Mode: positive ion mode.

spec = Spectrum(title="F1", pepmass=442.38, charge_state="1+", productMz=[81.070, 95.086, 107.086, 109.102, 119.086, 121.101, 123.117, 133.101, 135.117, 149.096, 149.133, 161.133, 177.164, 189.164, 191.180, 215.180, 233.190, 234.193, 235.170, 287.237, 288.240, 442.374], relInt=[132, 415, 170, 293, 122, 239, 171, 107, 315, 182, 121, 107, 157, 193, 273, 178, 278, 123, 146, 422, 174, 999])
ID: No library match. No confident formula. Low-mass fragments fit 161.133 C12H17+, 149.133 C11H17+, 149.096 C10H13O+, 135.117 C10H15+, 123.117 C9H15+, 119.086 C9H11+, 109.102 C8H13+, 107.086 C8H11+, 95.086 C7H11+, 81.070 C6H9+. RT 493 s.

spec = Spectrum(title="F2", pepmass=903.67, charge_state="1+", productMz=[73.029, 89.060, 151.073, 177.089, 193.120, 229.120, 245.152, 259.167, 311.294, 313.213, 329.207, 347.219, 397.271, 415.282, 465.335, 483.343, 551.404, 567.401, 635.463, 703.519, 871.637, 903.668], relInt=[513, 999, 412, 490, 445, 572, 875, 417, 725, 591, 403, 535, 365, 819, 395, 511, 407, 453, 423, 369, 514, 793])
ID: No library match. No confident formula. Low-mass fragments fit 89.060 C4H9O2+, 73.029 C3H5O2+. RT 493 s.

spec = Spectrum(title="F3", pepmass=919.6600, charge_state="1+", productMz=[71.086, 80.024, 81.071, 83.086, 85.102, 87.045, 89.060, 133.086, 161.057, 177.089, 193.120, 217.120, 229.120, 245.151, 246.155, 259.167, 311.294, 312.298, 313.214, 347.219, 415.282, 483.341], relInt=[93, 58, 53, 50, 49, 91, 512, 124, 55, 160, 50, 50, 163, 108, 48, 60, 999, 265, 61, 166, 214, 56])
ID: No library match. No confident formula. Low-mass fragments fit 89.060 C4H9O2+, 81.071 C6H9+, 71.086 C5H11+. RT 494 s.

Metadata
Source: Euphorbiaceae
Acquired on: Q-Exactive Plus
Preparation in this study: Crude EtOAc extracts of plant material; LC-MS/MS on Q-Exactive Plus, data-dependent MS2, positive ionisation.
Method: Q-Exactive Plus, ddMS2, positive mode
Material: plant crude extract
Extract: ethyl acetate
Setting: New Caledonia
Title: New Caledonian Euphorbiaceae part2
MassIVE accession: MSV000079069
